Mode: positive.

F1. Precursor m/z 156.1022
70.0655 (4) C4H8N+
72.0811 (5) C4H10N+
82.0291 (8) C4H4NO+
86.0602 (10) C4H8NO+
95.0856 (5) C7H11+
96.0445 (4) C5H6NO+
96.0807 (8) C6H10N+
97.0650 (6) C6H9O+
98.0600 (6) C5H8NO+
99.0441 (5) C5H7O2+
110.0604 (5) C6H8NO+
110.0963 (6) C7H12N+
113.1076 (20)
114.0915 (8) C6H12NO+
124.0761 (23) C7H10NO+
125.0713 (5)
138.0918 (40) C8H12NO+
156.1022 (100) C8H14NO2+ (precursor)
Annotation: C8H14NO2+; most likely C8H13NO2 as [M+H]+. No structure assigned. tR 72 s.

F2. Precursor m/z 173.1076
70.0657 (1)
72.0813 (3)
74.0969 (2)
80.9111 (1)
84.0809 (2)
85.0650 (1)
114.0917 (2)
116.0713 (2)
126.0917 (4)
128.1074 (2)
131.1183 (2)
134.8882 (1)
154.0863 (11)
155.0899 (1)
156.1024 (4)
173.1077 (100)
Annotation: No annotation. tR 74 s.

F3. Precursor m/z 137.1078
61.0769 (15) C2H9N2+
69.0453 (19) C3H5N2+
70.0656 (47) C4H8N+
83.0604 (100) C4H7N2+
94.0651 (29) C6H8N+
96.0808 (54) C6H10N+
97.0648 (28)
97.0759 (26) C5H9N2+
98.0604 (22)
110.0842 (22)
111.0919 (70) C6H11N2+
111.9685 (26)
112.0760 (42)
122.0602 (23)
Annotation: Best ion formula, uncertain: C8H13N2+. tR 71 s.

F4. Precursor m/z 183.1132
70.0655 (45) C4H8N+
72.9371 (12)
84.0810 (31) C5H10N+
101.9499 (18)
112.0760 (24) C6H10NO+
113.9640 (93)
123.0806 (12) C8H11O+
124.0758 (24) C7H10NO+
127.0869 (12) C6H11N2O+
129.1023 (25) C6H13N2O+
138.0554 (100) C7H8NO2+
138.0916 (18) C8H12NO+
141.1024 (40) C7H13N2O+
141.9591 (28)
151.0873 (12) C8H11N2O+
165.1025 (87) C9H13N2O+
166.0867 (27) C9H12NO2+
183.1134 (41) C9H15N2O2+ (precursor)
Annotation: Ion formula C9H15N2O2+; adduct and structure open. A better scan would help confirm this. tR 74 s.

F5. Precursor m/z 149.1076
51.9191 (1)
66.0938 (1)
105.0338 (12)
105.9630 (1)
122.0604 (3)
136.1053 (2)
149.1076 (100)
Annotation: Best ion formula, uncertain: C9H13N2+. A better scan would help confirm this. tR 72 s.

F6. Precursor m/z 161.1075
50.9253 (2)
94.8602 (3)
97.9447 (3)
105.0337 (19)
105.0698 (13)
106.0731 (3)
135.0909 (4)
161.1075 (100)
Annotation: Best ion formula, uncertain: C10H13N2+. A better scan would help confirm this. tR 73 s.

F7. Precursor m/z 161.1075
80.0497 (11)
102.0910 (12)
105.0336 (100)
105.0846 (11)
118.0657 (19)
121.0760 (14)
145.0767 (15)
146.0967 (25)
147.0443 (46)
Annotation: Best ion formula, uncertain: C10H13N2+. Some main peaks are unassigned, so the spectrum may be mixed. tR 73 s.

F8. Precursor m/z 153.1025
70.0654 (75) C4H8N+
72.0810 (43) C4H10N+
81.0699 (23) C6H9+
84.0811 (39) C5H10N+
85.0760 (71) C4H9N2+
95.0857 (33) C7H11+
96.0811 (23) C6H10N+
99.0918 (71) C5H11N2+
110.0967 (25) C7H12N+
111.0802 (18) C7H11O+
112.0760 (47) C6H10NO+
113.0720 (20) C5H9N2O+
113.1074 (21)
114.0914 (48) C6H12NO+
124.0756 (91) C7H10NO+
126.0921 (30) C7H12NO+
136.0760 (36) C8H10NO+
138.0915 (100)
Annotation: Ion formula C8H13N2O+; adduct and structure open. tR 70 s.

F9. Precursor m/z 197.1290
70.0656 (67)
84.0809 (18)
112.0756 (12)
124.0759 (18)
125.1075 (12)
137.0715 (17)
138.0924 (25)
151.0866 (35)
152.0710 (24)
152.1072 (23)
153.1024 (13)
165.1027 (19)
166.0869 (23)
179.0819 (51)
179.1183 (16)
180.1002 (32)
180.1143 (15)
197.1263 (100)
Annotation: Neutral losses: CH5N to 166.0869, CH3NO to 152.1072, C2H7N to 152.0710, C2H6O to 151.0866. Fragments with one fitting formula: 166.0869 C9H12NO2+, 165.1027 C9H13N2O+, 153.1024 C8H13N2O+, 152.1072 C9H14NO+, 152.0710 C8H10NO2+, 151.0866 C8H11N2O+, 137.0715 C7H9N2O+, 125.1075 C7H13N2+, 124.0759 C7H10NO+, 112.0756 C6H10NO+, 84.0809 C5H10N+, 70.0656 C4H8N+. tR 69 s.

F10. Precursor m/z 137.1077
68.0502 (28) C4H6N+
70.0655 (68) C4H8N+
77.0704 (24)
83.0606 (100) C4H7N2+
94.0652 (44) C6H8N+
96.0812 (51) C6H10N+
97.0762 (27) C5H9N2+
111.0917 (58) C6H11N2+
111.9686 (38)
112.0762 (54)
116.8692 (25)
124.0640 (52)
Annotation: Best ion formula, uncertain: C8H13N2+. tR 71 s.

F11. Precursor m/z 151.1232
68.0498 (9) C4H6N+
70.0654 (20) C4H8N+
83.0608 (5) C4H7N2+
84.0810 (71) C5H10N+
93.0700 (8) C7H9+
94.0651 (15) C6H8N+
108.0807 (13) C7H10N+
110.0962 (21) C7H12N+
111.0554 (5)
111.0805 (8)
111.0919 (21) C6H11N2+
112.0763 (12)
125.0714 (6)
125.1081 (8) C7H13N2+
126.0917 (8)
127.0870 (100)
134.0961 (6) C9H12N+
136.0759 (14)
Annotation: Best ion formula, uncertain: C9H15N2+. tR 73 s.

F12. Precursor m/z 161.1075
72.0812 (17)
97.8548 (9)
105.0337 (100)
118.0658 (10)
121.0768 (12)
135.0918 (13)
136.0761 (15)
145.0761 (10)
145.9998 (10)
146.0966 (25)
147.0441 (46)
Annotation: Best ion formula, uncertain: C10H13N2+. Some main peaks are unassigned, so the spectrum may be mixed. tR 73 s.

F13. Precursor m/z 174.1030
59.0314 (6)
95.0605 (18) C5H7N2+
97.0650 (7)
106.0650 (10) C7H8N+
108.0447 (18)
109.0762 (100) C6H9N2+
114.0914 (9)
115.0948 (21)
128.9512 (11)
134.0604 (10)
134.0710 (14) C7H8N3+
136.0395 (16)
141.0909 (8)
148.0629 (9)
149.0711 (12)
149.1075 (12)
158.0600 (9)
158.0966 (8)
Annotation: Best ion formula, uncertain: C10H12N3+. tR 71 s.

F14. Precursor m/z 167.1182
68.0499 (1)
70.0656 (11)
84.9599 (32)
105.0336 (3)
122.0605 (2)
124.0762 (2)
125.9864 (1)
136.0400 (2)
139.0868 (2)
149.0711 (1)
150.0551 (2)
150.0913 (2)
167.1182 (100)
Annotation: Best ion formula, uncertain: C9H15N2O+. tR 72 s.

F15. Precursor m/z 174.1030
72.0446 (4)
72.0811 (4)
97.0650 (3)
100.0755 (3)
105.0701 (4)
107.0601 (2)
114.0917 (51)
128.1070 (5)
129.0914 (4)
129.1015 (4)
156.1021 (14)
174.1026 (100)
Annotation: Fragments with one fitting formula: 105.0701 C8H9+, 97.0650 C6H9O+, 72.0811 C4H10N+. tR 70 s.

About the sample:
Organism: Homo sapiens
Instrument: Q Exactive
Material: tooth crown (enamel and dentin)
Method: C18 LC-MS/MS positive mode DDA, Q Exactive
Treatment: hydrogen peroxide bleaching
Study: phase 3 300 human teeth samples
